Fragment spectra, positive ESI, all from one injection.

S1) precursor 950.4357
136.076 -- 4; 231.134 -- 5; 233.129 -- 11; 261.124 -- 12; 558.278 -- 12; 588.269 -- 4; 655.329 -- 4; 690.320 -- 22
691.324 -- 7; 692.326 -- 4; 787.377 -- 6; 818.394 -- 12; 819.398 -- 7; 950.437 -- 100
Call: Precursor loses C5H8O4 to 818.394. Fragments with one fitting formula: 136.076 C8H10NO+. Possible markers: 136.076 (tyrosine immonium). No formula scored well. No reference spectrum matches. Elutes at 3.2 min.

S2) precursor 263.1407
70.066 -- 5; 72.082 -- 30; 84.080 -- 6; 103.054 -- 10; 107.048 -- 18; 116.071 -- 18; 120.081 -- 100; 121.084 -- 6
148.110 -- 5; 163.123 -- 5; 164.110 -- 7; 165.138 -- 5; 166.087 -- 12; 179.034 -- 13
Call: Fragments with one fitting formula: 120.081 C8H10N+, 116.071 C5H10NO2+, 103.054 C8H7+, 70.066 C4H8N+. Possible markers: 120.081 (phenylalanine immonium). No formula scored well. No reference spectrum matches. Elutes at 3.2 min.

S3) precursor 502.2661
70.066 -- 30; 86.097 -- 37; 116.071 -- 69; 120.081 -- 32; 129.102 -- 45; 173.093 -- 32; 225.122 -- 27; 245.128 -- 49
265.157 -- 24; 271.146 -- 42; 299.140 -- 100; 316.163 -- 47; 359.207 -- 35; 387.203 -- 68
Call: Tentative composition C25H36N5O6+. (p = 0.65). Elutes at 3.2 min.
Assigned peaks: 387.203 = C20H27N4O4+; 359.207 = C19H27N4O3+; 316.163 = C14H24N2O6+•; 265.157 = C17H19N3+•; 245.128 = C14H17N2O2+; 173.093 = C7H13N2O3+; 129.102 = C6H13N2O+; 120.081 = C8H10N+; 116.071 = C5H10NO2+; 86.097 = C5H12N+; 70.066 = C4H8N+

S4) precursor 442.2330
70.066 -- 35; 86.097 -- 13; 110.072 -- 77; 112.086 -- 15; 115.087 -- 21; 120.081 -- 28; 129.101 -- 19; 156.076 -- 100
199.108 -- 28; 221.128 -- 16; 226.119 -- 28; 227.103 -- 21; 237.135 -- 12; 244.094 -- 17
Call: Fragments with one fitting formula: 156.076 C6H10N3O2+, 120.081 C8H10N+, 115.087 C5H11N2O+, 86.097 C5H12N+. Possible markers: 120.081 (phenylalanine immonium). No formula scored well. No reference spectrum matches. Elutes at 3.2 min.

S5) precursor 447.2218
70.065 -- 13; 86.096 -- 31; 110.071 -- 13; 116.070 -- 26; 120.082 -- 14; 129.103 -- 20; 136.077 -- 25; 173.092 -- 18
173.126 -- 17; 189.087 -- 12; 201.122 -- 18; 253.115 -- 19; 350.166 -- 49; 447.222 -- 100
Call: Likely formula C20H32N4O6 ([M+Na]+, ion C20H32N4NaO6+). A better scan would help confirm this. (p = 0.85). Elutes at 3.3 min.
Assigned peaks: 447.222 = C20H32N4NaO6+ (precursor); 253.115 = C10H18N2NaO4+; 201.122 = C7H18N2NaO3+; 189.087 = C7H13N2O4+; 173.092 = C7H13N2O3+; 129.103 = C6H13N2O+; 120.082 = C8H10N+; 116.070 = C5H10NO2+; 110.071 = C5H8N3+; 86.096 = C5H12N+; 70.065 = C4H8N+

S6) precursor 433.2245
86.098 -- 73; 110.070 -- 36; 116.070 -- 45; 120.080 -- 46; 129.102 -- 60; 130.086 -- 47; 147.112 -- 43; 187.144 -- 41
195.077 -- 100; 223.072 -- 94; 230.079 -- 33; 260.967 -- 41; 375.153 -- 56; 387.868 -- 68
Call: Fragments with one fitting formula: 147.112 C6H15N2O2+, 129.102 C6H13N2O+, 120.080 C8H10N+. Possible markers: 120.080 (phenylalanine immonium). No formula scored well. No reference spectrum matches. Elutes at 3.3 min.

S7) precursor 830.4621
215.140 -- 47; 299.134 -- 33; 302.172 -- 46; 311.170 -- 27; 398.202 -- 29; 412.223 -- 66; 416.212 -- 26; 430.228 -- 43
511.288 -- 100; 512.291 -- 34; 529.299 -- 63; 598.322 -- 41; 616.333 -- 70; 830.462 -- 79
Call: No formula scored well. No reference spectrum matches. Elutes at 3.4 min.

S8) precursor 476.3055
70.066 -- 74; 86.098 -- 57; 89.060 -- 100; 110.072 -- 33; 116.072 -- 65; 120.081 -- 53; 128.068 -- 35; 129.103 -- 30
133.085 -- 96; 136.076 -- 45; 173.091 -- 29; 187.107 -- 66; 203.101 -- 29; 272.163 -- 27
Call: Tentative composition C20H46NO11+. A better scan would help confirm this. Elutes at 3.6 min.

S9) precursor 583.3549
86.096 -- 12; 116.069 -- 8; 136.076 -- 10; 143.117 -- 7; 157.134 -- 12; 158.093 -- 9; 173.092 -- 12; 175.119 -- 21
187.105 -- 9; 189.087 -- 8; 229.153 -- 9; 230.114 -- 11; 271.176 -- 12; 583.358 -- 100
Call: Fragments with one fitting formula: 173.092 C7H13N2O3+, 136.076 C8H10NO+, 86.096 C5H12N+. Possible markers: 136.076 (tyrosine immonium), 86.096 (leucine or isoleucine immonium). No formula scored well. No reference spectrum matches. Elutes at 3.6 min.

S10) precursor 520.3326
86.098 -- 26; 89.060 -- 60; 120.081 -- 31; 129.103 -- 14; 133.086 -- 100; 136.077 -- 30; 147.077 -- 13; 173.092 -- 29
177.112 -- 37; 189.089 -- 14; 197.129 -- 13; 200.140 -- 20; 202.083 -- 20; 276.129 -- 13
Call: The ion is C22H50NO12+. Class: Organooxygen compounds. A better scan would help confirm this. (p = 0.96). Elutes at 3.7 min.
Assigned peaks: 177.112 = C8H17O4+; 133.086 = C6H13O3+; 89.060 = C4H9O2+

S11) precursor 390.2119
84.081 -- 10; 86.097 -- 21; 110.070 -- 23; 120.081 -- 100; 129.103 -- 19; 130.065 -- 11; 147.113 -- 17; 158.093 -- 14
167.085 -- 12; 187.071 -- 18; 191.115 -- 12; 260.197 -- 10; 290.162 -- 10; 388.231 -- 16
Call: Fragments with one fitting formula: 147.113 C6H15N2O2+, 130.065 C9H8N+, 120.081 C8H10N+, 86.097 C5H12N+. Possible markers: 120.081 (phenylalanine immonium), 86.097 (leucine or isoleucine immonium). No formula scored well. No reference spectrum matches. Elutes at 3.7 min.

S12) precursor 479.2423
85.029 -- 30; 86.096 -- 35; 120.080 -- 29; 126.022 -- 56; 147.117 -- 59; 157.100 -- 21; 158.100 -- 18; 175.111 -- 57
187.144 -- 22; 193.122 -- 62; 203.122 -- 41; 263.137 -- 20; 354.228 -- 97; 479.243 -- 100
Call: Fragments with one fitting formula: 147.117 C11H15+, 120.080 C8H10N+, 86.096 C5H12N+, 85.029 C4H5O2+. Possible markers: 120.080 (phenylalanine immonium), 86.096 (leucine or isoleucine immonium). Formula candidates: C21H39N2O8S+, score 0.17. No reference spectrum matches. Elutes at 3.9 min.

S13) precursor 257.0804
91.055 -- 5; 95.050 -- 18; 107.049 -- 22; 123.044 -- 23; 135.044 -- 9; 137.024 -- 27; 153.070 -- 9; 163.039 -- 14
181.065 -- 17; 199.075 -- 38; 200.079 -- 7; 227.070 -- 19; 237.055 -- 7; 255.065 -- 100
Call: Likely Dihydrodaidzein, O=C1c2ccc(O)cc2OCC1c1ccc(O)cc1 (C15H12O4, [M+H]+). Class: Isoflavonoids. (p = 0.78). Elutes at 4.3 min.
Structure candidates for C15H12O4 [M+H]+, most likely first: Dihydrodaidzein, O=C1c2ccc(O)cc2OCC1c1ccc(O)cc1 (78%); isoliquiritigenin, O=C(C=Cc1ccc(O)cc1)c1ccc(O)cc1O (4%); 5-hydroxy-3-(4-hydroxyphenyl)-2,3-dihydrochromen-4-one, O=C1c2c(O)cccc2OCC1c1ccc(O)cc1 (3%); something else (15%)
Assigned peaks: 227.070 = C14H11O3+ (loss of CH2O); 199.075 = C13H11O2+ (loss of C2H2O2); 181.065 = C13H9O+ (loss of C2H4O3); 163.039 = C9H7O3+ (loss of C6H6O); 153.070 = C12H9+; 137.024 = C7H5O3+; 135.044 = C8H7O2+; 123.044 = C7H7O2+; 107.049 = C7H7O+; 95.050 = C6H7O+; 91.055 = C7H7+ benzyl/tropylium

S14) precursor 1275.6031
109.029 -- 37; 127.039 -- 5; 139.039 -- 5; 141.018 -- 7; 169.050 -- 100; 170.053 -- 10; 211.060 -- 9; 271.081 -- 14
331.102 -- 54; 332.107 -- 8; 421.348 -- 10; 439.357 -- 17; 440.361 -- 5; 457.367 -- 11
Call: [M+H]+ of C61H94O28; probably Soyasaponin Af, CC(=O)OCC1OC(OC2C(O)COC(OC3C(O)C(C)(C)CC4C5=CCC6C7(C)CCC(OC8OC(C(=O)O)C(O)C(O)C8OC8OC(CO)C(O)C(O)C8O)C(C)(CO)C7CCC6(C)C5(C)CCC43C)C2O)C(OC(C)=O)C(OC(C)=O)C1OC(C)=O or a near isomer. Class: Organooxygen compounds. (p = 0.78). Elutes at 5.4 min.
Structure candidates for C61H94O28 [M+H]+, most likely first: Soyasaponin Af, CC(=O)OCC1OC(OC2C(O)COC(OC3C(O)C(C)(C)CC4C5=CCC6C7(C)CCC(OC8OC(C(=O)O)C(O)C(O)C8OC8OC(CO)C(O)C(O)C8O)C(C)(CO)C7CCC6(C)C5(C)CCC43C)C2O)C(OC(C)=O)C(OC(C)=O)C1OC(C)=O (78%); something else (22%)
Assigned peaks: 457.367 = C30H49O3+; 439.357 = C30H47O2+; 421.348 = C30H45O+; 331.102 = C14H19O9+; 271.081 = C12H15O7+; 211.060 = C10H11O5+; 169.050 = C8H9O4+; 141.018 = C6H5O4+; 139.039 = C7H7O3+; 127.039 = C6H7O3+; 109.029 = C6H5O2+

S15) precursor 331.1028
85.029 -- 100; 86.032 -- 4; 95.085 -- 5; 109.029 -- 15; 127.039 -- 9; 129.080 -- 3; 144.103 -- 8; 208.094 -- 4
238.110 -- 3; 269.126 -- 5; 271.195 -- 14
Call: Tentative composition C14H19O9+. (p = 0.80). Elutes at 5.4 min.
Assigned peaks: 127.039 = C6H7O3+; 109.029 = C6H5O2+; 95.085 = C7H11+; 85.029 = C4H5O2+

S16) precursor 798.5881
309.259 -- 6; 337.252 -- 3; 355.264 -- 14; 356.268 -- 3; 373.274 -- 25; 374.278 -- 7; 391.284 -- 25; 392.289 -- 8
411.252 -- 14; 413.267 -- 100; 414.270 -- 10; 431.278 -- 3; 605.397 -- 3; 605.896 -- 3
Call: The ion is C48H80NO8+. This ion alone may not settle the call. Elutes at 6.0 min.

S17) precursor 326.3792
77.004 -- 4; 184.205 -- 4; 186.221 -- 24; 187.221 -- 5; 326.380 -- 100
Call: The ion is C22H48N+. Class: Organonitrogen compounds. A better scan would help confirm this. (p = 0.91). Elutes at 7.6 min.
Assigned peaks: 326.380 = C22H48N+ (precursor); 186.221 = C12H28N+; 184.205 = C12H26N+

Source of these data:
Organism: Acinonyx jubatus
Acquired on: maXis
Sample: method: C18 positive ESI maXis; health: unhealthy; treatment: original diet (Special Beef); material: feces
Dataset: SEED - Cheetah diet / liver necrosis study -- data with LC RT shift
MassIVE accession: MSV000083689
